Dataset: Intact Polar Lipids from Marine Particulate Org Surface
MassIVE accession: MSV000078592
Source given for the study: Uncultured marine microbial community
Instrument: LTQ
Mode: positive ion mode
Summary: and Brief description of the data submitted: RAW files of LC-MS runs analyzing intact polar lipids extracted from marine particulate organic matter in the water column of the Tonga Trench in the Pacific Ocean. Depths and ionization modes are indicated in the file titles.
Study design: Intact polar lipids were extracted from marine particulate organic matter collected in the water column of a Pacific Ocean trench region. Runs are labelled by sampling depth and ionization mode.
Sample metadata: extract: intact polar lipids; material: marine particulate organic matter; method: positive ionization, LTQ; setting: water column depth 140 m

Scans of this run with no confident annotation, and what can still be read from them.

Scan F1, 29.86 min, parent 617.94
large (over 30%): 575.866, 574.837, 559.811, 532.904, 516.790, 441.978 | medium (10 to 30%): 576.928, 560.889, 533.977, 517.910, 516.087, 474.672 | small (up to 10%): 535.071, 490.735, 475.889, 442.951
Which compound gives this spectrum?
Likely inorganic or metal-containing ion.

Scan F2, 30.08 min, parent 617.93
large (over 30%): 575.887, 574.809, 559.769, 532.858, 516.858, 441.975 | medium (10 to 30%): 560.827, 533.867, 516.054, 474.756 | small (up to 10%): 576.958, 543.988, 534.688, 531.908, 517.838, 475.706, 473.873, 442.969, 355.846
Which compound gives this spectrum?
Likely inorganic or metal-containing ion.

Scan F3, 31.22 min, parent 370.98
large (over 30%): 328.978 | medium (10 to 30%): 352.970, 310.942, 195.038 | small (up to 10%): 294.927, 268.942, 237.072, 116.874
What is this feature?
Likely inorganic or metal-containing ion.

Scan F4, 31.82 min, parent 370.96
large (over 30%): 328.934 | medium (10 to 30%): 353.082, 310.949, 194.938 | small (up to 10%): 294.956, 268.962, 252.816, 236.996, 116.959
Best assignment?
Likely inorganic or metal-containing ion.

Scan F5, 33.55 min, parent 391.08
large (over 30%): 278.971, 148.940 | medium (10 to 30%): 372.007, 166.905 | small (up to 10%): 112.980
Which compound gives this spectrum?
Likely inorganic or metal-containing ion.

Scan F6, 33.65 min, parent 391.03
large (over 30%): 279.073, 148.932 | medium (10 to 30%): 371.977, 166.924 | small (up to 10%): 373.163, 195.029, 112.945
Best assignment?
Likely inorganic or metal-containing ion.

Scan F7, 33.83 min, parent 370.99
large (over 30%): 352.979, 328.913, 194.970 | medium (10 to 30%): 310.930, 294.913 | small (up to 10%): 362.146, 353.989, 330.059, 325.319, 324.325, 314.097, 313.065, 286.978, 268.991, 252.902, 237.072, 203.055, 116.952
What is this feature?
Likely inorganic or metal-containing ion.

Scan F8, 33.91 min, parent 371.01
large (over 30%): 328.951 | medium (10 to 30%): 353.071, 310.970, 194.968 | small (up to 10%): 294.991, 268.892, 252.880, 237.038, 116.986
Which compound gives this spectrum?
Likely inorganic or metal-containing ion.
